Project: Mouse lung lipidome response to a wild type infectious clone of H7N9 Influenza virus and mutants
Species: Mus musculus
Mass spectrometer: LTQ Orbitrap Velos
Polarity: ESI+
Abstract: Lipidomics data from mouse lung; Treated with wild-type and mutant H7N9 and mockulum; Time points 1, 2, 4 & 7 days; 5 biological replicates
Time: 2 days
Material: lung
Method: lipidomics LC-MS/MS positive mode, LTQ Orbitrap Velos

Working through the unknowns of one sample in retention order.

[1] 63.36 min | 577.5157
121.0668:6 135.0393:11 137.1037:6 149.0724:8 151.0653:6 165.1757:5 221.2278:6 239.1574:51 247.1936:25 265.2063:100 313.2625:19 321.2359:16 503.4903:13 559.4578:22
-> Composition C37H69O4+; not identified further. A better scan would help confirm this.

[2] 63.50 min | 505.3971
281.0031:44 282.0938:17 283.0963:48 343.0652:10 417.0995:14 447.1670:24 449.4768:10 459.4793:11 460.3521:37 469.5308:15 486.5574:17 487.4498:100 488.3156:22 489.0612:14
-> Reads as siloxane background ion. A better scan would help confirm this.

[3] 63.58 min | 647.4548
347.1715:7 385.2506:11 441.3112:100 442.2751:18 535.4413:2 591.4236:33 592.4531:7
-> Composition C42H64O3P+; not identified further. A better scan would help confirm this.

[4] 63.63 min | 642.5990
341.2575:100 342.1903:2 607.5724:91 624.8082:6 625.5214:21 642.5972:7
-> Composition C39H80NO5+; not identified further.

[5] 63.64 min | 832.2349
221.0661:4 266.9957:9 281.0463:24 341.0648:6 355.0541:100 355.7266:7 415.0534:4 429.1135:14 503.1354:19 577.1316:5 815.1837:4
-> Reads as siloxane background ion. A better scan would help confirm this.

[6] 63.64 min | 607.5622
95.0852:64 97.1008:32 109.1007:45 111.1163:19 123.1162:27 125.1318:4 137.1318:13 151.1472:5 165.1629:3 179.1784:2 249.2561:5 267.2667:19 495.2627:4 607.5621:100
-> Main product ions: 109.1007 C8H13+, 95.0852 C7H11+. Composition C39H75O4+; not identified further.

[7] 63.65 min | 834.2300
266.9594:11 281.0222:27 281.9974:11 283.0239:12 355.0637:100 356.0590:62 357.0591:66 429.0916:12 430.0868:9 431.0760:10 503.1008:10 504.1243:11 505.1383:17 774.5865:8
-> Reads as siloxane background ion. A better scan would help confirm this.

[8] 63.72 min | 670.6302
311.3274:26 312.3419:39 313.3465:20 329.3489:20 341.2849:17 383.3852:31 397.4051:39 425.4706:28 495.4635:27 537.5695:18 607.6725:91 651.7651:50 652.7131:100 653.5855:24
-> Tentative composition C41H84NO5+.

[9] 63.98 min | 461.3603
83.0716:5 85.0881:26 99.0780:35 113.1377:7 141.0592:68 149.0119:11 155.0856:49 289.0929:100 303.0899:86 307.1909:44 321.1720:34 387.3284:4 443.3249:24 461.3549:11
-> Composition C29H49O4+; not identified further. A better scan would help confirm this. Some main peaks are unassigned, so the spectrum may be mixed.

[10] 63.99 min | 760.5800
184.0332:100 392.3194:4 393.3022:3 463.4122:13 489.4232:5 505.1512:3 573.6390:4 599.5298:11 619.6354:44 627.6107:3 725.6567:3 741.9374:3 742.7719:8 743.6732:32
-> Tentative composition C42H83NO8P+. A better scan would help confirm this.

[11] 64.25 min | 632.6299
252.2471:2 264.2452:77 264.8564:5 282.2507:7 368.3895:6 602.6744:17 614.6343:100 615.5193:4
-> Composition C42H82NO2+; not identified further. A better scan would help confirm this. Some main peaks are unassigned, so the spectrum may be mixed.

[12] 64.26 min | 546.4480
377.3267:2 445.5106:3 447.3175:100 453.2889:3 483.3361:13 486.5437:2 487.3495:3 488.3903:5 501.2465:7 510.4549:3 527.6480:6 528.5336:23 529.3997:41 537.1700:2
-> Tentative composition C34H60NO4+. A better scan would help confirm this. Some main peaks are unassigned, so the spectrum may be mixed.

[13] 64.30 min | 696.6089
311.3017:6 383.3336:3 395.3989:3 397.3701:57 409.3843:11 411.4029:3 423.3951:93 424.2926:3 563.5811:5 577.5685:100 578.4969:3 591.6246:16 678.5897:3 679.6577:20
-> Composition C42H82NO6+; not identified further. A better scan would help confirm this.

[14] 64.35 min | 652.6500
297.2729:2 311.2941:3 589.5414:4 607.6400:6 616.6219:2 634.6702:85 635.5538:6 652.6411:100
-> Reads as inorganic or metal-containing ion.

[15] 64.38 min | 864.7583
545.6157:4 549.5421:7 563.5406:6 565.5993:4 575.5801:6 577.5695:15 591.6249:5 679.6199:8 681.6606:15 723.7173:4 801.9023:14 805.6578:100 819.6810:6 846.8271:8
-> Tentative composition C53H102NO7+. Another ion of the same compound would help confirm this. Some main peaks are unassigned, so the spectrum may be mixed.
